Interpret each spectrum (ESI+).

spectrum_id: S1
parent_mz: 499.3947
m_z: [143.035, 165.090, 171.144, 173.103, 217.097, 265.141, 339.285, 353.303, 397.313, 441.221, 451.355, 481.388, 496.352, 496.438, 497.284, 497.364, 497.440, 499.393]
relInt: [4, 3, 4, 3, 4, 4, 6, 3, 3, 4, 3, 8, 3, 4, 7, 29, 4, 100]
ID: Tentative composition C29H55O6+. This scan alone may not settle the call. It comes off at 337 s.

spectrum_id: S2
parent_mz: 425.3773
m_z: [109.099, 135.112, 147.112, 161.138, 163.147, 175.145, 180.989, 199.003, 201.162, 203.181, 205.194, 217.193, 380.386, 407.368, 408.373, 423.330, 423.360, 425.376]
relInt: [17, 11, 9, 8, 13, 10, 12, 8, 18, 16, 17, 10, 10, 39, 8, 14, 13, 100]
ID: Composition C30H49O+; not identified further. It comes off at 338 s.

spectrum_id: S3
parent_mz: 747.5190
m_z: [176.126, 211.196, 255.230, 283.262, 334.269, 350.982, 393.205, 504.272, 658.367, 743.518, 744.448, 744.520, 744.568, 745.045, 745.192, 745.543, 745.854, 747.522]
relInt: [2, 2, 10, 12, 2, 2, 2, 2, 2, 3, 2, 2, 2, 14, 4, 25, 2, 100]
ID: Tentative composition C38H76NaO12+. This ion alone may not settle the call. It comes off at 339 s.

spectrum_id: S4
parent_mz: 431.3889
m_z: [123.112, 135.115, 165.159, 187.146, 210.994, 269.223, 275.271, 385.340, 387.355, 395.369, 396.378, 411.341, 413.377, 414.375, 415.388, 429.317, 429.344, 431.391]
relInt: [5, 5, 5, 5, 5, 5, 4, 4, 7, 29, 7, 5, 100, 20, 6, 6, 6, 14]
assignment: [null, "C10H15+", null, "C14H19+", null, null, "C20H35+ (loss of C9H16O2)", null, null, "C29H47+ (loss of 2 H2O)", null, null, "C29H49O+ (loss of H2O)", null, null, null, null, "precursor"]
ID: Tentative composition C29H51O2+. It comes off at 341 s.

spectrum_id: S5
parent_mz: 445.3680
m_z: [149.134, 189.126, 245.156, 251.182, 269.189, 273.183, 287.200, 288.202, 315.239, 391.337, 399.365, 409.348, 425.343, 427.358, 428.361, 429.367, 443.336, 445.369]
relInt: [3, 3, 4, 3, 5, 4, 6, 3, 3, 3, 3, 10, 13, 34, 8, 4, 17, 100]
assignment: [null, "C13H17O+", null, null, null, "C18H25O2+ (loss of C11H24O)", "C19H27O2+ (loss of C10H22O)", null, null, "C29H43+ (loss of 3 H2O)", null, "C29H45O+ (loss of 2 H2O)", null, "C29H47O2+ (loss of H2O)", null, null, null, "precursor"]
ID: Tentative composition C29H49O3+. It comes off at 342 s.

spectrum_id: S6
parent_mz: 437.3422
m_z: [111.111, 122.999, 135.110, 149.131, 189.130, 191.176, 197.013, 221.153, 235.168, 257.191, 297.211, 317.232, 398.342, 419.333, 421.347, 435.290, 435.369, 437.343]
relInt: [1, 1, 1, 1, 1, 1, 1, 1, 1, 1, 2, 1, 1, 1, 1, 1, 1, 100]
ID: Tentative composition C30H45O2+. This scan alone may not settle the call. It comes off at 345 s.

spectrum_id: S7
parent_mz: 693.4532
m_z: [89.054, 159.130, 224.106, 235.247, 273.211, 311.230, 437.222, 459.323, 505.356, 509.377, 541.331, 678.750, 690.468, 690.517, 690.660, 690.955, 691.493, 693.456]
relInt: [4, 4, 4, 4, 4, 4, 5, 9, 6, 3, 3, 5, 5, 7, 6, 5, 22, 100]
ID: Composition C37H66NaO10+; not identified further. This ion alone may not settle the call. It comes off at 345 s.

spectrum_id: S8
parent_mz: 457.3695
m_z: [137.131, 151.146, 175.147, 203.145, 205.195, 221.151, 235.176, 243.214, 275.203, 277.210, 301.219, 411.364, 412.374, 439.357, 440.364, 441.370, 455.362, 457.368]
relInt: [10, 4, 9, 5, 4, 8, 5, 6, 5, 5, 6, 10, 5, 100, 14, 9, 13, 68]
assignment: ["C10H17+", "C11H19+", "C13H19+", null, "C15H25+", "C14H21O2+", null, null, null, null, null, "C29H47O+ (loss of CH2O2)", null, "C30H47O2+ (loss of H2O)", null, null, null, null]
ID: Ion C30H49O3+, likely [M+H]+ of C30H48O3; structure open. It comes off at 347 s.

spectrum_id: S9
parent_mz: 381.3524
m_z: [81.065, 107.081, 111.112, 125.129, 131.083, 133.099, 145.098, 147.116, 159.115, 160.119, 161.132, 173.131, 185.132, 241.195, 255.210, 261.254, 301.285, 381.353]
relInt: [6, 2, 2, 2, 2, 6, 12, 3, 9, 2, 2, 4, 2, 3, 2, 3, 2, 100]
assignment: [null, null, null, null, "C10H11+", null, null, "C11H15+", "C12H15+", null, "C12H17+", "C13H17+", "C14H17+ (loss of C14H28)", "C18H25+ (loss of C10H20)", "C19H27+ (loss of C9H18)", "C19H33+ (loss of C9H12)", "C22H37+ (loss of C6H8)", "precursor"]
ID: Composition C28H45+; not identified further. Class: Steroids and steroid derivatives. It comes off at 350 s.

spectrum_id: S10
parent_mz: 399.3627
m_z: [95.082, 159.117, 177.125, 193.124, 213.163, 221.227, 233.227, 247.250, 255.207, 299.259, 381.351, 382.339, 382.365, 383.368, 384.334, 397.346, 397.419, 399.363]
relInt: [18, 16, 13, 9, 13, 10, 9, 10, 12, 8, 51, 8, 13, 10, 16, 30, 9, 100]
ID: Tentative composition C28H47O+. It comes off at 350 s.

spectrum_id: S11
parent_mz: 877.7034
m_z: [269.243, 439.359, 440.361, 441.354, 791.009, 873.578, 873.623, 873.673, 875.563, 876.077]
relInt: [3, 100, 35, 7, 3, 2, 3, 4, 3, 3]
assignment: [null, "C30H47O2+", null, "C33H45+", null, null, null, null, null, null]
ID: Tentative composition C60H93O4+. This ion alone may not settle the call. It comes off at 353 s.

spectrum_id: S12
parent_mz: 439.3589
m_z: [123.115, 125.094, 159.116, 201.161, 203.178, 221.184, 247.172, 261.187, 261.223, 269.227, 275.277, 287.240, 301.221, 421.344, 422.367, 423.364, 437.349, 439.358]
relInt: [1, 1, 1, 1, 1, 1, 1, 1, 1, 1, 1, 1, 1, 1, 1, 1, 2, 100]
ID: Tentative composition C30H47O2+. This scan alone may not settle the call. It comes off at 354 s.

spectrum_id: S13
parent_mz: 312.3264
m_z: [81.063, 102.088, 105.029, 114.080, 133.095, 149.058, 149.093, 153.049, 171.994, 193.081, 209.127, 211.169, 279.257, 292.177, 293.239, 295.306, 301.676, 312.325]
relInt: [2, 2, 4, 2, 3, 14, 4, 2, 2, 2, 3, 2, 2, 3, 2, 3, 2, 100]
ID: Tentative composition C20H42NO+. The call may need more than this one scan. It comes off at 355 s.

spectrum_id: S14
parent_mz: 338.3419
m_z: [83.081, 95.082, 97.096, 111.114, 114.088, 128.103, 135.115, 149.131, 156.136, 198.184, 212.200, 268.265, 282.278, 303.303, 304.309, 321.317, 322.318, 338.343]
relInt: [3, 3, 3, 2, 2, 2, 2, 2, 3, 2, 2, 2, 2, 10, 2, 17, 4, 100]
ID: A weak lead: FA 22:1 amide, C22H43NO, [M+H]+. It comes off at 357 s.

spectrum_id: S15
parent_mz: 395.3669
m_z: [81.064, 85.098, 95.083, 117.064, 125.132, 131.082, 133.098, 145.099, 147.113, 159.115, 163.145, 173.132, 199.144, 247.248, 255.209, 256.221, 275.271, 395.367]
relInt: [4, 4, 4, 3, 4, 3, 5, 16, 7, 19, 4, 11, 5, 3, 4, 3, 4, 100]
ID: Tentative composition C29H47+. This scan alone may not settle the call. It comes off at 359 s.

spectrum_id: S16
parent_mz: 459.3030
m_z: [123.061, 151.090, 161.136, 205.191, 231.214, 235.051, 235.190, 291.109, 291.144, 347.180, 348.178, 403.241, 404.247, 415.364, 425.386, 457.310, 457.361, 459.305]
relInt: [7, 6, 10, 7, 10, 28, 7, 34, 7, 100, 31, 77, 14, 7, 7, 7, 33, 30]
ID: Tentative composition C30H39N2O2+. It comes off at 359 s.

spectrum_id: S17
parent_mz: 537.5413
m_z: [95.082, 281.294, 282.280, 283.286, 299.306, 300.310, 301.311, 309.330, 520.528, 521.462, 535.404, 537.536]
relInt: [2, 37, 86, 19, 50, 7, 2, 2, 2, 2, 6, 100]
assignment: [null, "C18H37N2+", "C18H36NO+", null, "C18H39N2O+", null, null, null, null, null, null, "precursor"]
ID: Likely N-[2-(hexadecanoylamino)ethyl]hexadecanamide, CCCCCCCCCCCCCCCC(=O)NCCNC(=O)CCCCCCCCCCCCCCC or a close isomer (C34H68N2O2, [M+H]+). Class: Fatty Acyls. It comes off at 362 s.
Possible structures for C34H68N2O2 [M+H]+ (probability): N-[2-(hexadecanoylamino)ethyl]hexadecanamide, CCCCCCCCCCCCCCCC(=O)NCCNC(=O)CCCCCCCCCCCCCCC (0.70); other (0.30)

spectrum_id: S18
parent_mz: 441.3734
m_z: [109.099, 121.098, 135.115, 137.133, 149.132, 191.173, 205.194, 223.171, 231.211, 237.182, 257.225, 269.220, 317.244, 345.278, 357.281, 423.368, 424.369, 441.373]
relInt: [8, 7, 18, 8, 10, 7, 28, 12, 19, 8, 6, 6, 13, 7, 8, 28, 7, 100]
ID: Tentative composition C30H49O2+. It comes off at 363 s.

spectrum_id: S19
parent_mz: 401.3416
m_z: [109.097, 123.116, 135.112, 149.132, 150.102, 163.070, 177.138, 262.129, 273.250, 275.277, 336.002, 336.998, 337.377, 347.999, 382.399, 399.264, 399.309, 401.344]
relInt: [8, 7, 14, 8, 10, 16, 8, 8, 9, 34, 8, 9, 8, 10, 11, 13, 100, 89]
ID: Tentative composition C27H45O2+. This scan alone may not settle the call. Some main peaks are unassigned, so the spectrum may be mixed. It comes off at 364 s.

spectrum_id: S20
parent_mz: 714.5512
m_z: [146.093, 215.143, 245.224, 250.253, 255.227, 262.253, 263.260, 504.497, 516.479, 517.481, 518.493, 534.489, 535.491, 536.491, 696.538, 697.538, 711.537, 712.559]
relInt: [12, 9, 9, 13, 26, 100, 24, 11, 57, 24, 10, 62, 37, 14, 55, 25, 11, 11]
assignment: [null, "C15H19O+", "C18H29+", "C17H32N+", null, "C18H32N+", null, null, "C34H62NO2+ (loss of C6H14O7)", null, "C34H64NO2+ (loss of C6H12O7)", "C34H64NO3+ (loss of C6H12O6)", null, null, "C40H74NO8+ (loss of H2O)", null, null, null]
ID: A weak lead: HexCer 34:2;O3, C40H75NO9, [M+H]+. It comes off at 365 s.

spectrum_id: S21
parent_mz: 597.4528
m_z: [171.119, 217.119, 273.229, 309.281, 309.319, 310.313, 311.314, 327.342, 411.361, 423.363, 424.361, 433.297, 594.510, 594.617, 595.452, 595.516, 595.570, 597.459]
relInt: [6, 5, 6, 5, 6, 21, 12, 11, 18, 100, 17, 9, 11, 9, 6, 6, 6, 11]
assignment: [null, "C14H17O2+", null, null, null, null, null, null, "C29H47O+ (loss of C9H14O4)", "C30H47O+ (loss of C8H14O4)", null, "C26H41O5+ (loss of C12H20)", null, null, null, null, null, null]
ID: Ion C38H61O5+, likely [M+H]+ of C38H60O5; structure open. This scan alone may not settle the call. It comes off at 365 s.
Possible structures for C38H60O5 [M+H]+ (probability): C=C(C)C1CCC2(C=O)CCC3(C)C(CCC4C5(C)CCC(OC(=O)CC(C)(C)CC(=O)OC)C(C)(C)C5CCC43C)C12 (0.15); C=C(C)C1CCC2(CC=O)CCC3(C)C(CCC4C5(C)CCC(OC(=O)CC(C)(C)CC(=O)O)C(C)(C)C5CCC43C)C12 (0.03); other (0.82)

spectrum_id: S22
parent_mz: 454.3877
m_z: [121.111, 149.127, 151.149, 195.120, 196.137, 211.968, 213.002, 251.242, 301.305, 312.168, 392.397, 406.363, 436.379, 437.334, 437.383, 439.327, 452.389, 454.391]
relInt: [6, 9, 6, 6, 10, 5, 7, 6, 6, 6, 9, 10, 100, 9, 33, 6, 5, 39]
assignment: [null, null, "C11H19+", null, null, null, null, null, null, null, null, "C26H48NO2+ (loss of CH4O2)", "C27H50NO3+ (loss of H2O)", null, null, null, null, "precursor"]
ID: Tentative composition C27H52NO4+. It comes off at 366 s.

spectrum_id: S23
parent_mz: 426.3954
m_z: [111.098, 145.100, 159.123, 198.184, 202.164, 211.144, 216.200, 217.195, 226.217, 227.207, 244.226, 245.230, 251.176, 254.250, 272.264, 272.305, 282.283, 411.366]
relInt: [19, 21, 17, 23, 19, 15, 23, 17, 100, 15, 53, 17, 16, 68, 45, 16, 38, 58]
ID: Tentative composition C26H52NO3+. It comes off at 369 s.

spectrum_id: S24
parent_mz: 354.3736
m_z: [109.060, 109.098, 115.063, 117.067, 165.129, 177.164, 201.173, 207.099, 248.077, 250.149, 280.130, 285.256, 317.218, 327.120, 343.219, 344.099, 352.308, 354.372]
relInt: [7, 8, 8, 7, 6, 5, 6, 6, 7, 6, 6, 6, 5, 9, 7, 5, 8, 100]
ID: Tentative composition C23H48NO+. This scan alone may not settle the call. It comes off at 370 s.

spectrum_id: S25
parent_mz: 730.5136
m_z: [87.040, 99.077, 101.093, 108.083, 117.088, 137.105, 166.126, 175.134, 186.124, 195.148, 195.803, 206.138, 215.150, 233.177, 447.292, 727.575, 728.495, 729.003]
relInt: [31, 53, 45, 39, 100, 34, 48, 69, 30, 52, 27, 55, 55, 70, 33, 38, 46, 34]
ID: Tentative composition C41H74NNaO6P+. This ion alone may not settle the call. It comes off at 371 s.

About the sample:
Organism: Homo sapiens
Acquired on: maXis
Clinical group: healthy
Material: skin
Dataset: DrugMetabolism
Repository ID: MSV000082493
